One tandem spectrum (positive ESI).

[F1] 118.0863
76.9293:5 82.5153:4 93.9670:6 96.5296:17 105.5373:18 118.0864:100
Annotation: Best ion formula, uncertain: C5H12NO2+. Possibly formed in the source. Retention time: 4.2 min.

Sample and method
Organism: Homo sapiens
Acquired on: maXis
Study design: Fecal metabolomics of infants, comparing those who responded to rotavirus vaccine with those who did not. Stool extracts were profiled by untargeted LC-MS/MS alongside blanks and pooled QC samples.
Run details: material: stool; clinical group: rotavirus vaccine responder; treatment: antibiotic use: <6 months; cesarean delivery: No; extract: 90% ethanol
Project: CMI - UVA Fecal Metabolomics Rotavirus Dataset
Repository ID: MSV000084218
